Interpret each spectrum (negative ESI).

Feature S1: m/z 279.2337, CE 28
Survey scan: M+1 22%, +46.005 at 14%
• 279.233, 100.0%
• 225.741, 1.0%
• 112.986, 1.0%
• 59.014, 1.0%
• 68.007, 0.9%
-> Composition C18H31O2-; not identified further. Another ion of the same compound would help confirm this. RT 796 s.

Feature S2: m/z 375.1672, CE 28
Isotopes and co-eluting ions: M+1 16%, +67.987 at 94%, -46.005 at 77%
• 329.161, 100.0% C16H25O7- loss of CH2O2
• 87.009, 84.8% C3H3O3-
• 218.007, 60.3% C7H6O8-•
• 143.072, 57.0% C7H11O3-
• 310.909, 50.8%
• 247.899, 46.4%
• 299.151, 45.5% C15H23O6- loss of C2H4O3
• 112.986, 43.0%
• 99.046, 42.3% C5H7O2-
• 149.154, 42.2%
-> Best ion formula, uncertain: C17H27O9-. Confidence 0.74. RT 785 s.

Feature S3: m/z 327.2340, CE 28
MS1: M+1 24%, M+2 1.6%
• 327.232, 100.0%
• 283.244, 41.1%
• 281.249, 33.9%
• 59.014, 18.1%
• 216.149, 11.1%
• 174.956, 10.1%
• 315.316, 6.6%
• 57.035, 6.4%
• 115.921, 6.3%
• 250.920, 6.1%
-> Composition C22H31O2-; not identified further. May be an in-source fragment. RT 796 s.

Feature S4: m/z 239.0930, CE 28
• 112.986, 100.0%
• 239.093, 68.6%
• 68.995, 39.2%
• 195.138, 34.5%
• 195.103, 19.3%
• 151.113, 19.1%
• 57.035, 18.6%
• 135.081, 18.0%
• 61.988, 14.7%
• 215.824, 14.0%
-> Composition C12H15O5-; not identified further. Another ion of the same compound would help confirm this. The spectrum may be mixed. RT 794 s.

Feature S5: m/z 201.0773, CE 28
• 87.009, 100.0% C3H3O3- loss of C6H10O2
• 139.113, 74.7%
• 201.079, 57.2% C9H13O5- (precursor)
• 116.928, 41.2%
• 113.061, 28.3% C6H9O2- loss of C3H4O3
• 59.014, 25.3% C2H3O2- loss of C7H10O3
• 99.926, 24.3%
• 183.102, 20.7%
• 57.035, 17.7% C3H5O- loss of C6H8O4
• 157.087, 13.7% C8H13O3- loss of CO2
-> Best ion formula, uncertain: C9H13O5-. The call may need more than this one scan. Confidence 0.71. The spectrum may be mixed. RT 785 s.

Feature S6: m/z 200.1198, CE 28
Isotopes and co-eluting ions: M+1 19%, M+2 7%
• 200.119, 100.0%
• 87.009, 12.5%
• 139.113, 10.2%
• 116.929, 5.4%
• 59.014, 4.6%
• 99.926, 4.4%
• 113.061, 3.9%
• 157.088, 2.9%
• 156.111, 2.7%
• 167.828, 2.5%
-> By mass alone: 139.113 C9H15O-. Formula: undetermined. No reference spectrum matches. RT 782 s.

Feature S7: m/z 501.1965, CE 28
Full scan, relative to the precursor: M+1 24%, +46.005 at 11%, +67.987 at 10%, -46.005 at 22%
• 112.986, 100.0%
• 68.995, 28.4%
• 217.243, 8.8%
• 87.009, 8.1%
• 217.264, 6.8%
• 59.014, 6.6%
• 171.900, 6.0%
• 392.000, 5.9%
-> By mass alone: 87.009 C3H3O3-, 59.014 C2H3O2-. Formula: undetermined. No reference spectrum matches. RT 789 s.

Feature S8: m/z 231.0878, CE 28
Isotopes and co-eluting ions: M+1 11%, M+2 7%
• 231.088, 100.0% C10H15O6- (precursor)
• 59.014, 27.8% C2H3O2- loss of C8H12O4
• 184.950, 27.7%
• 143.072, 17.8% C7H11O3- loss of C3H4O3
• 187.942, 17.2%
• 213.077, 12.3% C10H13O5- loss of H2O
• 217.256, 11.8%
• 87.009, 11.7% C3H3O3- loss of C7H12O3
• 175.941, 10.7%
• 57.035, 10.7% C3H5O- loss of C7H10O5
-> Composition C10H15O6-; not identified further. This scan alone may not settle the call. Confidence 0.97. RT 784 s.

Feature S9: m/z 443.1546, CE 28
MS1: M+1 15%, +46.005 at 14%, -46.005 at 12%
• 112.986, 100.0% C2H2NaO4-
• 213.264, 39.1%
• 68.995, 30.1%
• 300.948, 11.5%
• 226.048, 9.1%
• 120.903, 8.6%
• 149.097, 8.4% C10H13O-
• 294.173, 7.4%
-> Best ion formula, uncertain: C18H28NaO11-. Another ion of the same compound would help confirm this. Confidence 0.62. RT 780 s.

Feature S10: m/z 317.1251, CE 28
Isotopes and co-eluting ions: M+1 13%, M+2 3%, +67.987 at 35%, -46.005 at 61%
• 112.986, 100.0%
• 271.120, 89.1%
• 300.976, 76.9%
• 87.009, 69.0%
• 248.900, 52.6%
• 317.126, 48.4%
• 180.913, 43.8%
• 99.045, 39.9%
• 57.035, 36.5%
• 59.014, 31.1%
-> Best ion formula, uncertain: C14H21O8-. The call may need more than this one scan. RT 792 s.

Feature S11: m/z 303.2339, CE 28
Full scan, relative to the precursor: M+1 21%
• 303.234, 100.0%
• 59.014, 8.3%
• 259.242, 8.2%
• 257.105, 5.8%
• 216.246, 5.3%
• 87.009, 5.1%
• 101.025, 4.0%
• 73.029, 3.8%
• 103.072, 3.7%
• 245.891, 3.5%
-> Composition C20H31O2-; not identified further. This scan alone may not settle the call. RT 781 s.

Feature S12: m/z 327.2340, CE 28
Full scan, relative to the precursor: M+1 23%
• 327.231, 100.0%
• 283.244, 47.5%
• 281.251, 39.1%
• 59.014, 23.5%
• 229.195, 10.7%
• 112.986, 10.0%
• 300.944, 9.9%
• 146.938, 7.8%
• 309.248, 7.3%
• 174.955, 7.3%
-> Losses from the precursor: CO2 to 283.244. By mass alone: 59.014 C2H3O2-. Formula: undetermined. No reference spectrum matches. RT 788 s.

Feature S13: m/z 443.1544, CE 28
• 112.986, 100.0% C2H2NaO4-
• 68.995, 31.2% CH2NaO2-
• 300.981, 10.2% C8H6NaO11- loss of C10H22
• 97.067, 7.4% C6H9O-
• 164.964, 7.1%
• 120.140, 6.0%
-> Best ion formula, uncertain: C18H28NaO11-. Another ion of the same compound would help confirm this. Confidence 0.68. The spectrum may be mixed. RT 790 s.

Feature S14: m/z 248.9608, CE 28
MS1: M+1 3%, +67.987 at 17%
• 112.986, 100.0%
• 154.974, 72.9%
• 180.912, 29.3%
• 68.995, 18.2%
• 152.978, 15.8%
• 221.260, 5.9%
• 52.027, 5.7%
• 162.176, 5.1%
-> Reads as inorganic or metal-containing ion. Confidence 0.80. RT 794 s.

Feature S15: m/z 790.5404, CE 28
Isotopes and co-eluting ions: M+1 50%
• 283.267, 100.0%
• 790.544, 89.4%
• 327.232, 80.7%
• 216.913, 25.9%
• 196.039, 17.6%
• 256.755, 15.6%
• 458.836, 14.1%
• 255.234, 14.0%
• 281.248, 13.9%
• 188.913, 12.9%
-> Composition C45H77NO8P-; not identified further. RT 784 s.

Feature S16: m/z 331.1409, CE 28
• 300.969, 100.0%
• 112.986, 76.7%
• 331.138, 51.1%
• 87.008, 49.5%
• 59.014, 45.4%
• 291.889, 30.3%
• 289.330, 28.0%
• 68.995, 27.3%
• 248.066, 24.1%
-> Best ion formula, uncertain: C15H23O8-. This scan alone may not settle the call. Much of the strong signal is not assigned to this ion. The spectrum may be mixed. RT 787 s.

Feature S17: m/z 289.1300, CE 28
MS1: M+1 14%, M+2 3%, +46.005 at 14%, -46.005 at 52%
• 112.986, 100.0%
• 289.130, 98.4% C13H21O7- (precursor)
• 87.009, 63.0% C3H3O3-
• 59.014, 60.2% C2H3O2-
• 174.956, 41.6%
• 185.082, 40.0% C9H13O4- loss of C4H8O3
• 97.067, 31.3% C6H9O- loss of C7H12O6
• 113.061, 25.7% C6H9O2- loss of C7H12O5
• 57.035, 24.6% C3H5O-
• 68.995, 22.2%
-> Composition C13H21O7-; not identified further. Another ion of the same compound would help confirm this. Confidence 0.94. RT 785 s.

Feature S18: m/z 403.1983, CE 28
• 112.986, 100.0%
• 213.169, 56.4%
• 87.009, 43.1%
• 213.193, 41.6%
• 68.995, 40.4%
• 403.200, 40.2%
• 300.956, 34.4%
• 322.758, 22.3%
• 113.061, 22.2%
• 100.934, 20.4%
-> By mass alone: 113.061 C6H9O2-, 87.009 C3H3O3-. Formula: undetermined. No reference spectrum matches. The spectrum may be mixed. RT 781 s.

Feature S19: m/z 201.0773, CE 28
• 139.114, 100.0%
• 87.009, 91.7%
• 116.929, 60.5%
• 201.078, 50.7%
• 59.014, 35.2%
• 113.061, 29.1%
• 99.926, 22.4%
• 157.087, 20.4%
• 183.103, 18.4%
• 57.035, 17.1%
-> Best ion formula, uncertain: C9H13O5-. The call may need more than this one scan. The spectrum may be mixed. RT 797 s.

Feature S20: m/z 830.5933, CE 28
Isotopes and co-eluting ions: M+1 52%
• 279.233, 100.0% C18H31O2-
• 770.565, 57.9%
• 283.264, 34.9% C18H35O2-
• 280.237, 17.2%
• 281.249, 16.3% C18H33O2-
• 300.959, 13.2%
• 214.804, 12.5%
• 830.604, 9.9%
• 255.233, 8.5% C16H31O2-
• 214.783, 8.3%
-> Best ion formula, uncertain: C45H85NO10P-. The call may need more than this one scan. Confidence 0.74. RT 779 s.

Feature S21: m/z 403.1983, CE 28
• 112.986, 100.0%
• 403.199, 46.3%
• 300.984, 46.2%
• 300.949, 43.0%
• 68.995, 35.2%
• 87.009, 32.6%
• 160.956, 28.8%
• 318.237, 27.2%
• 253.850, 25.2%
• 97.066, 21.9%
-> By mass alone: 97.066 C6H9O-, 87.009 C3H3O3-. Formula: undetermined. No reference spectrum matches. The spectrum may be mixed. RT 790 s.

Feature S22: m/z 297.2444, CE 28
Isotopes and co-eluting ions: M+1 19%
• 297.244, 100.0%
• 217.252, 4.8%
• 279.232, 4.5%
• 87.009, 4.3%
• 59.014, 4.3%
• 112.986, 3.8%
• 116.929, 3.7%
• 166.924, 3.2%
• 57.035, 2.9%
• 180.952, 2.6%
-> Best ion formula, uncertain: C18H33O3-. RT 784 s.

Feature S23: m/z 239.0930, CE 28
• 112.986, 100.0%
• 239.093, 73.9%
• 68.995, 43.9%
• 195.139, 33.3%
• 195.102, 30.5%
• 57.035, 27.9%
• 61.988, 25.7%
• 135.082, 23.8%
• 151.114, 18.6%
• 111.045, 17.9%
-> Composition C12H15O5-; not identified further. Another ion of the same compound would help confirm this. The spectrum may be mixed. RT 786 s.

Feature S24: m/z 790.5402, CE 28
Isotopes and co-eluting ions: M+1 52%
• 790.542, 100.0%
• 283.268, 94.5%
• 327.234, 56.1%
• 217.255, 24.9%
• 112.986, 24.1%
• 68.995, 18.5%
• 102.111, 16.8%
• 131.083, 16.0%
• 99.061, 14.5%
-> Best ion formula, uncertain: C45H77NO8P-. Much of the strong signal is not assigned to this ion. RT 792 s.

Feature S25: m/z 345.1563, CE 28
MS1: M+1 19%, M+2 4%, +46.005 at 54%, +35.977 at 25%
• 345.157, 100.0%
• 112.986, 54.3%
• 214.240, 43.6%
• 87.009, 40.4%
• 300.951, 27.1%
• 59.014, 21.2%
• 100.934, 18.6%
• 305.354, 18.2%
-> Best ion formula, uncertain: C16H25O8-. This scan alone may not settle the call. Much of the strong signal is not assigned to this ion. RT 793 s.

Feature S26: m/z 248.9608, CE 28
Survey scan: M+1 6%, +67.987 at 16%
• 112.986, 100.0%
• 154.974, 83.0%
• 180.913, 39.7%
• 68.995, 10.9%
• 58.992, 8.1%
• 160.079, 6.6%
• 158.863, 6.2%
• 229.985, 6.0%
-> Reads as inorganic or metal-containing ion. Confidence 0.80. RT 786 s.

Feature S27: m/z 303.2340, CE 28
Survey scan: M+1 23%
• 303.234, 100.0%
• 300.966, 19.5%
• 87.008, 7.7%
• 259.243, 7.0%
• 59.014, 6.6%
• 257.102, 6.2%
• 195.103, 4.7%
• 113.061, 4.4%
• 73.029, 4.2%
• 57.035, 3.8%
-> Composition C20H31O2-; not identified further. This scan alone may not settle the call. RT 797 s.

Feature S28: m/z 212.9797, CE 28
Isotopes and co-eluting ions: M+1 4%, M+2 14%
• 168.990, 100.0% C3F7- loss of CO2
• 118.925, 14.3%
• 169.124, 3.5%
• 169.088, 3.4%
• 87.009, 2.5%
• 139.114, 2.2%
• 177.904, 2.2%
• 151.113, 1.7%
• 112.986, 1.6%
• 195.102, 1.6%
-> [M-H]- of C4HF7O2; best candidate, uncertain: PFBA, O=C(O)C(F)(F)C(F)(F)C(F)(F)F. Class: Alkyl halides. Confidence 0.57. RT 794 s.
Structure candidates for C4HF7O2 [M-H]-, most likely first: 0.57 PFBA, O=C(O)C(F)(F)C(F)(F)C(F)(F)F; 0.43 none of these

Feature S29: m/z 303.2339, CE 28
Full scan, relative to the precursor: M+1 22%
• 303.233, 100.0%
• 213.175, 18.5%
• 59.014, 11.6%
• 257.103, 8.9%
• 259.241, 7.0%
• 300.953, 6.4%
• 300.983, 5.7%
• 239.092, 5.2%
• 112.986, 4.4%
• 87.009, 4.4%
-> Best ion formula, uncertain: C20H31O2-. This scan alone may not settle the call. RT 789 s.

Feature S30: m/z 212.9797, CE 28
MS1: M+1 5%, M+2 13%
• 168.990, 100.0% C3F7- loss of CO2
• 118.924, 12.0%
• 169.088, 4.3%
• 169.123, 3.5%
• 151.113, 2.2%
• 177.903, 2.0%
• 169.993, 2.0%
• 139.113, 1.9%
• 87.009, 1.6%
• 59.014, 1.5%
-> [M-H]- of C4HF7O2; best candidate, uncertain: PFBA, O=C(O)C(F)(F)C(F)(F)C(F)(F)F. Class: Alkyl halides. Confidence 0.57. RT 786 s.
Structure candidates for C4HF7O2 [M-H]-, most likely first: 0.57 PFBA, O=C(O)C(F)(F)C(F)(F)C(F)(F)F; 0.43 none of these

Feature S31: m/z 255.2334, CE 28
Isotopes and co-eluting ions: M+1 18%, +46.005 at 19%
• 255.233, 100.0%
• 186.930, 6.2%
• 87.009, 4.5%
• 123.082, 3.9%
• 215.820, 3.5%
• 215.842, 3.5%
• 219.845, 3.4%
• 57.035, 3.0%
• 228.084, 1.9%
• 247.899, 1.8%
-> Best ion formula, uncertain: C16H31O2-. May be an in-source fragment. RT 790 s.

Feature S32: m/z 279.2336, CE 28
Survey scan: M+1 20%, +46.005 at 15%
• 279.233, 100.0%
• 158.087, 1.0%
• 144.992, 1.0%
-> Best ion formula, uncertain: C18H31O2-. This scan alone may not settle the call. RT 788 s.

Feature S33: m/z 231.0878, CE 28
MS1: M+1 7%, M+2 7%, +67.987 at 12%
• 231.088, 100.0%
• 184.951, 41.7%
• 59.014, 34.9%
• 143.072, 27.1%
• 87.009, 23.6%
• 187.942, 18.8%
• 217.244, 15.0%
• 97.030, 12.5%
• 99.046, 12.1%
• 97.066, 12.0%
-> Composition C10H15O6-; not identified further. This scan alone may not settle the call. RT 795 s.

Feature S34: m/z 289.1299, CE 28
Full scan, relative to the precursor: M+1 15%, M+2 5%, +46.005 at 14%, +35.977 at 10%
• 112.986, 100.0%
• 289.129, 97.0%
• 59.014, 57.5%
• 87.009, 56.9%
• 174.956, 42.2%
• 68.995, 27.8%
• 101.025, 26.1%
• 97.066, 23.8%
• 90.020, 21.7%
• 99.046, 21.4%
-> Best ion formula, uncertain: C13H21O7-. Another ion of the same compound would help confirm this. RT 793 s.

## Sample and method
Organism: Mus musculus
MS platform: Thermo Q Exactive HF hybrid Orbitrap
Study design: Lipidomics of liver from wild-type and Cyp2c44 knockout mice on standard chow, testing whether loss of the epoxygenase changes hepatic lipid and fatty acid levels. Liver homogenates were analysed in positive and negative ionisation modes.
Material: liver
Medium: standard chow diet
Dataset: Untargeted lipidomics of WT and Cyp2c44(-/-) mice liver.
